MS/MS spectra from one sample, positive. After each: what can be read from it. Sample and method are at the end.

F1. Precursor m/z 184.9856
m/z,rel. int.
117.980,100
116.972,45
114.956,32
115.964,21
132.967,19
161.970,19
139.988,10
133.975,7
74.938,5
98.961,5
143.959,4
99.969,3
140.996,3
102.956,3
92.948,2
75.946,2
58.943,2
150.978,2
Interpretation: Reads as inorganic or metal-containing ion. (p = 0.80). Retention 495 s.

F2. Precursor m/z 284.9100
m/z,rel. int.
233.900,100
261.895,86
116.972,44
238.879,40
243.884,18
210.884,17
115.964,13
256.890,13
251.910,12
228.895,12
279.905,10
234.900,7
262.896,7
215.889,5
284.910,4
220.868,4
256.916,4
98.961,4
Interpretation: Reads as inorganic or metal-containing ion. (p = 0.80). Retention 495 s.

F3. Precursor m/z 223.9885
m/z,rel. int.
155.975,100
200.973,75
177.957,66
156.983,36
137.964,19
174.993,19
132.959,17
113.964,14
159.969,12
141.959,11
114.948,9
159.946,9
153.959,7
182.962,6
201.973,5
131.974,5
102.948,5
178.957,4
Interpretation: Reads as inorganic or metal-containing ion. (p = 0.80). Retention 495 s.

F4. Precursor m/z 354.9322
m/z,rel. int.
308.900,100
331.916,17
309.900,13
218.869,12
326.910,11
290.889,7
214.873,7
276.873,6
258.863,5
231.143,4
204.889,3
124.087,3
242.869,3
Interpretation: Reads as inorganic or metal-containing ion. (p = 0.80). Retention 495 s.

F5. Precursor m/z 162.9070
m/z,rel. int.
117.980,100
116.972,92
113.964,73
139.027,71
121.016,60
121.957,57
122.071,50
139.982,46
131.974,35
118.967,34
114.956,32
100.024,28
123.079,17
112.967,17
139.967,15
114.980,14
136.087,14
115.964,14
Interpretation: Reads as inorganic or metal-containing ion. (p = 0.80). Retention 495 s.

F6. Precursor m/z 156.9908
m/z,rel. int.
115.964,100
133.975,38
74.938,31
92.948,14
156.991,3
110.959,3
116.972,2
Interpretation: Reads as inorganic or metal-containing ion. (p = 0.80). Retention 495 s.

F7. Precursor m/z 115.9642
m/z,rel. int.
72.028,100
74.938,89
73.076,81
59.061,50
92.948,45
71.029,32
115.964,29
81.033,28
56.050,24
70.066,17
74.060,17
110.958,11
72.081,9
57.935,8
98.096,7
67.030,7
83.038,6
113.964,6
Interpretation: Likely nickel adduct ion: NiC2H4NO+. A better scan would help confirm this. (p = 0.76). Retention 496 s.

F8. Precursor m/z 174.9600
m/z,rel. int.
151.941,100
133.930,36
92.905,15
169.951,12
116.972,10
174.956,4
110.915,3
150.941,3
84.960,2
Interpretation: Reads as inorganic or metal-containing ion. (p = 0.80). Retention 496 s.

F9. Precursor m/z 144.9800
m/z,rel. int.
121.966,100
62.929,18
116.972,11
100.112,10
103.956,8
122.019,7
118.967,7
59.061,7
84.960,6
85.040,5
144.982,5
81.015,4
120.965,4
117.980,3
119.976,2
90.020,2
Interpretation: Reads as inorganic or metal-containing ion. (p = 0.80). Retention 496 s.

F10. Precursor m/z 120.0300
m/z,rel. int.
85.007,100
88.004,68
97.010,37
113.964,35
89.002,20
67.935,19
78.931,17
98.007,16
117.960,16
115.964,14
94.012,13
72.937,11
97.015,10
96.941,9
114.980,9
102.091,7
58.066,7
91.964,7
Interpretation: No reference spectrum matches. Formula: undetermined. Mass differences fit CH4O to 88.004. Retention 496 s.

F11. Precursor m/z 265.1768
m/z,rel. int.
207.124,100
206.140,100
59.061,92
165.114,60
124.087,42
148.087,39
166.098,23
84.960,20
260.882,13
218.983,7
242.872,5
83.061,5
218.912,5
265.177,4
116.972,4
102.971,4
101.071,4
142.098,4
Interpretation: Best ion formula, uncertain: C12H21N6O+. Another ion of the same compound would help confirm this. (p = 0.66). Retention 497 s.
Annotated peaks: 59.061 = C2H7N2+; 83.061 = C4H7N2+; 101.071 = C4H9N2O+; 124.087 = C6H10N3+; 142.098 = C6H12N3O+; 148.087 = C8H10N3+; 165.114 = C8H13N4+; 166.098 = C8H12N3O+ (loss of C4H9N3); 206.140 = C10H16N5+ (loss of C2H5NO); 207.124 = C10H15N4O+ (loss of C2H6N2); 265.177 = C12H21N6O+ (precursor)

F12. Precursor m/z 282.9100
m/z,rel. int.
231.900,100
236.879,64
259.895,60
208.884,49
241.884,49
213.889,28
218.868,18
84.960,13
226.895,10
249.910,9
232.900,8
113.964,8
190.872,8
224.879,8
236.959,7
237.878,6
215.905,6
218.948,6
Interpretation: Reads as inorganic or metal-containing ion. (p = 0.80). Retention 497 s.

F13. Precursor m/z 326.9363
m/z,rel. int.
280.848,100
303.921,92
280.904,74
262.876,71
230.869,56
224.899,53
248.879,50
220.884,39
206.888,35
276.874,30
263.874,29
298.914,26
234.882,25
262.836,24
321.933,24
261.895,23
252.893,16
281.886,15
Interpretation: Reads as inorganic or metal-containing ion. (p = 0.80). Retention 497 s.

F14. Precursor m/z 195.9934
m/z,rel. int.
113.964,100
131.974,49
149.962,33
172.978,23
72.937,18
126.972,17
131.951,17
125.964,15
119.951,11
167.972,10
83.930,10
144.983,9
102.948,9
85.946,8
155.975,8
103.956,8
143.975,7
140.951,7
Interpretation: Reads as inorganic or metal-containing ion. (p = 0.80). Retention 498 s.

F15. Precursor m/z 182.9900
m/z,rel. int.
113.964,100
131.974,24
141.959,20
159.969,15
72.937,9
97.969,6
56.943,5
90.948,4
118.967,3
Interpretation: Reads as inorganic or metal-containing ion. (p = 0.80). Retention 498 s.

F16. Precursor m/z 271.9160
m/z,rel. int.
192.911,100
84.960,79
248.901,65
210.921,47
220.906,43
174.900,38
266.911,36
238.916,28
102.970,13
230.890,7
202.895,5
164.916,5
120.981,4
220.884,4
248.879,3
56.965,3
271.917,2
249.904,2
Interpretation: Reads as inorganic or metal-containing ion. (p = 0.80). Retention 498 s.

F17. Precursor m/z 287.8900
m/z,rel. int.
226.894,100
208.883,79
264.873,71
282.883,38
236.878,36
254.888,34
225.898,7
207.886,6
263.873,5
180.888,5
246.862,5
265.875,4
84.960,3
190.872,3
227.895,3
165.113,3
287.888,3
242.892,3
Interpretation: Reads as inorganic or metal-containing ion. (p = 0.80). Retention 498 s.

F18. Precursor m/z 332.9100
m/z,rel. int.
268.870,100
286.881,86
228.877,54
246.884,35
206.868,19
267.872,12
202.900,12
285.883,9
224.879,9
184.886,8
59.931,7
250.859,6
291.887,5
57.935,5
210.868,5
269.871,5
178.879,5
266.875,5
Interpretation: Reads as inorganic or metal-containing ion. (p = 0.80). Retention 499 s.

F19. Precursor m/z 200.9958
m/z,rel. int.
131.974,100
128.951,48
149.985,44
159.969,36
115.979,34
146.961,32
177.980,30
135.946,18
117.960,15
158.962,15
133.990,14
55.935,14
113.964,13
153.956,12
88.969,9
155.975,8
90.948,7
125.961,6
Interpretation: Reads as inorganic or metal-containing ion. (p = 0.80). Retention 499 s.

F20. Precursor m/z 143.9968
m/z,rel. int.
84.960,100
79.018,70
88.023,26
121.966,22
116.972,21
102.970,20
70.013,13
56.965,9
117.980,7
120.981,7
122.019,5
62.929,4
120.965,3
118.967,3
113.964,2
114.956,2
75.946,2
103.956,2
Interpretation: Reads as inorganic or metal-containing ion. A better scan would help confirm this. (p = 0.78). Retention 500 s.

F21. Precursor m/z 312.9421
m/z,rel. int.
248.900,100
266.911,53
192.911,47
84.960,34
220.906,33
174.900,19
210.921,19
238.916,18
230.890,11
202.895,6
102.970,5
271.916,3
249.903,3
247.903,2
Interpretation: Reads as inorganic or metal-containing ion. (p = 0.80). Retention 500 s.

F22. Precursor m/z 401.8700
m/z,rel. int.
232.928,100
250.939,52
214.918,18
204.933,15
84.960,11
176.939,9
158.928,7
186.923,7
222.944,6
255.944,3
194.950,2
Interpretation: Reads as inorganic or metal-containing ion. (p = 0.80). Retention 500 s.

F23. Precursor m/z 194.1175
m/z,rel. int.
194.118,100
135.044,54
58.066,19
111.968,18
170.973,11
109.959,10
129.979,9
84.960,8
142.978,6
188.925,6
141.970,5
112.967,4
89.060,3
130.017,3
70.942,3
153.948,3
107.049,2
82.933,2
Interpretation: C11H16NO2+; most likely C11H15NO2 as [M+H]+. No structure assigned. (p = 0.85). Retention 500 s.
Annotated peaks: 58.066 = C3H8N+; 107.049 = C7H7O+ (loss of C4H9NO); 135.044 = C8H7O2+ (loss of C3H9N); 194.118 = C11H16NO2+ (precursor)

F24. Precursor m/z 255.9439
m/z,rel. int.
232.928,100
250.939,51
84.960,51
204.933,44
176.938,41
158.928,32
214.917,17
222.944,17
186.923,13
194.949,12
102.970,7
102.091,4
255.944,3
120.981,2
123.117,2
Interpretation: Reads as inorganic or metal-containing ion. (p = 0.80). Retention 501 s.

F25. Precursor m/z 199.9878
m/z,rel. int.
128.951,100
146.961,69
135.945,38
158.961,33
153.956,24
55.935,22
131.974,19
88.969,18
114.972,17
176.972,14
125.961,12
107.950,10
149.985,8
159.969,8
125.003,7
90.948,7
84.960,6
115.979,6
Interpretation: Reads as inorganic or metal-containing ion. (p = 0.80). Retention 501 s.

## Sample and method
Source given for the study: environmental samples
MS platform: Q Exactive
Preparation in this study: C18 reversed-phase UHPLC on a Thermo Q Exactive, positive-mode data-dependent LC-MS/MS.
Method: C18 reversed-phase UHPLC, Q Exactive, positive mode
Title: EMP 500 Metabolomics
